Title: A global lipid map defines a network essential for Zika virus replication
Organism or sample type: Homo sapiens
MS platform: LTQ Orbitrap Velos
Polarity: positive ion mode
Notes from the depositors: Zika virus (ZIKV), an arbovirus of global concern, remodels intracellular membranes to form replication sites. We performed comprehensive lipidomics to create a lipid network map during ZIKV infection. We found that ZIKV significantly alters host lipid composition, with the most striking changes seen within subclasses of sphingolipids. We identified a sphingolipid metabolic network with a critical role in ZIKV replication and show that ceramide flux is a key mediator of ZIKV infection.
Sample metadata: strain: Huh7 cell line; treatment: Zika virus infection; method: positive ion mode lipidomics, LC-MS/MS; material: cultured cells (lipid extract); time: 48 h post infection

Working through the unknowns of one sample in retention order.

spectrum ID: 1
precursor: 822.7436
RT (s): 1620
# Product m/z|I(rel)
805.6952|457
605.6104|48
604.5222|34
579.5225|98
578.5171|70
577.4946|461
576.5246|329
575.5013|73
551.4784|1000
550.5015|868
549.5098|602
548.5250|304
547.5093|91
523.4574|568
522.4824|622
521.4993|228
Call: Tentative composition C51H98NO6+. What was isolated is the M+2 isotope of that ion.

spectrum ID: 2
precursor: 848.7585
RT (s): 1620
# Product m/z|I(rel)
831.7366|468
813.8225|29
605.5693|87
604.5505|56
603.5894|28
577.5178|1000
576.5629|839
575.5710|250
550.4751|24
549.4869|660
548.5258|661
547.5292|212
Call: Tentative composition C53H100NO6+. What was isolated is the M+2 isotope of that ion.

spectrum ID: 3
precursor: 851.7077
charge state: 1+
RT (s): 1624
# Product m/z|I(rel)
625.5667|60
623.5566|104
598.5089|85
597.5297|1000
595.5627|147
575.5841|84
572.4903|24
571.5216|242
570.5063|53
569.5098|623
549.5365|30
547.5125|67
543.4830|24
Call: The ion is C53H96NaO6+. This scan alone may not settle the call.

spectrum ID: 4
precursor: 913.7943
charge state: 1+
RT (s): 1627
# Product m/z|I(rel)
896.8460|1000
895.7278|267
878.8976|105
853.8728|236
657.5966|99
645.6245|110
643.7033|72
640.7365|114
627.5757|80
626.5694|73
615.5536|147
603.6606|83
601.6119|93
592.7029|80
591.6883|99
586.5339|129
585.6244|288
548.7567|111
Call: Tentative composition C57H105N2O6+. Another ion of the same compound would help confirm this.

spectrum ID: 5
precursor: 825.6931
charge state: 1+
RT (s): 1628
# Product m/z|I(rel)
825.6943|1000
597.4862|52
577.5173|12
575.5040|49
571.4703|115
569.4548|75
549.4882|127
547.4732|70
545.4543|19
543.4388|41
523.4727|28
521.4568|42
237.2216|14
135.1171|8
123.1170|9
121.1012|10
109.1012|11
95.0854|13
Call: Tentative composition C51H94NaO6+.

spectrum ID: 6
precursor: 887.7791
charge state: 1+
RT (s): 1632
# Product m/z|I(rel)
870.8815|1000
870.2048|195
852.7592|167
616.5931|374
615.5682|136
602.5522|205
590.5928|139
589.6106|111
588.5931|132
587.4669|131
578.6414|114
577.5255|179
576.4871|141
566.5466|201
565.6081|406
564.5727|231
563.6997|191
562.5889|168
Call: Tentative composition C55H103N2O6+. Another ion of the same compound would help confirm this.

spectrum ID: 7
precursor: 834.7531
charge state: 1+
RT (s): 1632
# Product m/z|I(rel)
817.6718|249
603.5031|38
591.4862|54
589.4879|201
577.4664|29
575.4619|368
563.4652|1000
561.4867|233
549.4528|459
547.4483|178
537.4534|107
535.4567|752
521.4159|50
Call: The ion is C52H100NO6+. This scan alone may not settle the call.

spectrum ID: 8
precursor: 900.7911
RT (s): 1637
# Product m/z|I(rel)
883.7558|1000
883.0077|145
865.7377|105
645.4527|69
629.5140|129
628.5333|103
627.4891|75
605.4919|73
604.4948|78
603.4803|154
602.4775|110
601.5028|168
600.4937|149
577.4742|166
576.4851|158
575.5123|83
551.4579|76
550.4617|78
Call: Tentative composition C57H104NO6+. What was isolated is the M+2 isotope of that ion.

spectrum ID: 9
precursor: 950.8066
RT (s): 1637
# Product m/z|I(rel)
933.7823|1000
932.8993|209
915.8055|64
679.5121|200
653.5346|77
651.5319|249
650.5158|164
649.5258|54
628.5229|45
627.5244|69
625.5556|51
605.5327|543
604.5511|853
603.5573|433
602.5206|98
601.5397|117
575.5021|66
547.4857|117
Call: Tentative composition C61H106NO6+. What was isolated is the M+2 isotope of that ion.

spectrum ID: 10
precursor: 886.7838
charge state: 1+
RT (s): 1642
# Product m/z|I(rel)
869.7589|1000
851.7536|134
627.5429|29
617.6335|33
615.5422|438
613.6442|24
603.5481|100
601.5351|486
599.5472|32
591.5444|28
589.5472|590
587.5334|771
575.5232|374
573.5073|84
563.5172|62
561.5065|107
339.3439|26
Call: The ion is C56H104NO6+.

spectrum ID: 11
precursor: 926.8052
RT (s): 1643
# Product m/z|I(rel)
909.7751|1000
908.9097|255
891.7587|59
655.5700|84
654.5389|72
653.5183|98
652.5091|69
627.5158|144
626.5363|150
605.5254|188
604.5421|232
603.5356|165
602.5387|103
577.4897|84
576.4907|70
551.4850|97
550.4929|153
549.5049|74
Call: Tentative composition C59H106NO6+. What was isolated is the M+2 isotope of that ion. Confidence 0.83.

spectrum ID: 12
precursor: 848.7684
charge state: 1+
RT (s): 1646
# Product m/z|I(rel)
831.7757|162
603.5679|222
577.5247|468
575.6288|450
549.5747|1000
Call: The ion is C53H102NO6+. This scan alone may not settle the call.

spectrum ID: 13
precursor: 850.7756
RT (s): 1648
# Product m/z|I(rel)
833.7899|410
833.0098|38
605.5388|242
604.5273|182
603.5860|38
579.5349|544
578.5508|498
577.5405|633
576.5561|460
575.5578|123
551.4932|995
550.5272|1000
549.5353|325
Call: Tentative composition C53H102NO6+. What was isolated is the M+2 isotope of that ion.

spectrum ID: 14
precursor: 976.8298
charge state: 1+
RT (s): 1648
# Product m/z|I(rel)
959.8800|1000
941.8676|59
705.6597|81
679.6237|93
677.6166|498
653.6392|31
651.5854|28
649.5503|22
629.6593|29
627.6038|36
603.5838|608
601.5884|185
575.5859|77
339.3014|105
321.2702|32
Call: The ion is C63H110NO6+. This scan alone may not settle the call.

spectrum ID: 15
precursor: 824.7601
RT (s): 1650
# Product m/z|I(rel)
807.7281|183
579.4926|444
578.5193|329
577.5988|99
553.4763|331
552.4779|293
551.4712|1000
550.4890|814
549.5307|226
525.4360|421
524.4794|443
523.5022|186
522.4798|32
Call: Tentative composition C51H100NO6+. What was isolated is the M+2 isotope of that ion.

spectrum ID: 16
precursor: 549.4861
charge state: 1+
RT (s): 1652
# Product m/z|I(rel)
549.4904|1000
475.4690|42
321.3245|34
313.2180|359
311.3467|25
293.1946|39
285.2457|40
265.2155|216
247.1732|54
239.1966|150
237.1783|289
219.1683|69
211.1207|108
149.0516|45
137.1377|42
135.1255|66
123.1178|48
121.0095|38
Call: The ion is C35H65O4+. This scan alone may not settle the call.

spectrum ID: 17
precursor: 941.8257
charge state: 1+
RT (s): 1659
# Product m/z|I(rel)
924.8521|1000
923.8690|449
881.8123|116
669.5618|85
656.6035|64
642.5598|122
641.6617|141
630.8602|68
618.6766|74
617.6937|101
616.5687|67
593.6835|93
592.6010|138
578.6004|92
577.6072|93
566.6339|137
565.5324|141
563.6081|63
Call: Tentative composition C59H109N2O6+. Another ion of the same compound would help confirm this.

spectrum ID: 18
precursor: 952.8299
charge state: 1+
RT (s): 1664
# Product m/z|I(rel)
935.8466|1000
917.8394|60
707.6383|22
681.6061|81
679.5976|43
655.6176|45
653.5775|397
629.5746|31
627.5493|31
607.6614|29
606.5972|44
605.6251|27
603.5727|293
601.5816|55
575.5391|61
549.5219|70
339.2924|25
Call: The ion is C61H110NO6+. This scan alone may not settle the call. Much of the strong signal is not assigned to this ion.

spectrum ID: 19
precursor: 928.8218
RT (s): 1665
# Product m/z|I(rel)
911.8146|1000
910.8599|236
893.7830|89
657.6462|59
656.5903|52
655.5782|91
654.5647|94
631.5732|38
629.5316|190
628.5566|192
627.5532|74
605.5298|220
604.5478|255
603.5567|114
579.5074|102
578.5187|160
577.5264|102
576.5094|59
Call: Tentative composition C59H108NO6+. What was isolated is the M+2 isotope of that ion.

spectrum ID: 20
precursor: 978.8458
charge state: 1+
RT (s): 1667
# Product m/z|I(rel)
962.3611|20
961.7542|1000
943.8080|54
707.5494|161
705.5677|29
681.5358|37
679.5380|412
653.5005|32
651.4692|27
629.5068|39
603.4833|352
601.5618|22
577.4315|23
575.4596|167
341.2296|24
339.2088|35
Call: Tentative composition C63H112NO6+. Much of the strong signal is not assigned to this ion.

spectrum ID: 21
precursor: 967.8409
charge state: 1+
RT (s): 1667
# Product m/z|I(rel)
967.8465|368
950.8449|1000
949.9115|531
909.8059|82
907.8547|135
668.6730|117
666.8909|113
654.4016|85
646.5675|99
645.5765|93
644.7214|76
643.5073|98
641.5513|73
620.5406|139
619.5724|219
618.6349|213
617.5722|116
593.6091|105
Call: Tentative composition C61H111N2O6+. Another ion of the same compound would help confirm this.

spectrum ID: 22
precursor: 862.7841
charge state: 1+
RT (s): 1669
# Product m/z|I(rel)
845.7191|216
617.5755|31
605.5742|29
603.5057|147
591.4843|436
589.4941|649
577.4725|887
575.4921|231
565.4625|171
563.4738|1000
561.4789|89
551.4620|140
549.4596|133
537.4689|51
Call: The ion is C54H104NO6+. Much of the strong signal is not assigned to this ion.

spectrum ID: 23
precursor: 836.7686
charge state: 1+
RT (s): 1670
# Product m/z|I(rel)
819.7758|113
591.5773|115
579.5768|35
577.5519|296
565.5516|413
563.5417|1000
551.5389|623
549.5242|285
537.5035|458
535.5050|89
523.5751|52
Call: Tentative composition C52H102NO6+.

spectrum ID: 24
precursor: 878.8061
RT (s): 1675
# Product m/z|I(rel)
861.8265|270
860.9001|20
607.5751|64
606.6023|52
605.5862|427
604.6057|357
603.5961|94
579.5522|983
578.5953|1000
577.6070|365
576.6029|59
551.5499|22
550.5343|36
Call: Tentative composition C55H106NO6+. What was isolated is the M+2 isotope of that ion.

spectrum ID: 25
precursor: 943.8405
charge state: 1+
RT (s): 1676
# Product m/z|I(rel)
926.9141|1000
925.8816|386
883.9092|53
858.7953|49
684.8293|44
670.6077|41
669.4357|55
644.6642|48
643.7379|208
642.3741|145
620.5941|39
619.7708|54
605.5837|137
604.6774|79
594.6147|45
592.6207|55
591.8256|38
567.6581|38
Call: Tentative composition C59H111N2O6+. Another ion of the same compound would help confirm this. Much of the strong signal is not assigned to this ion.
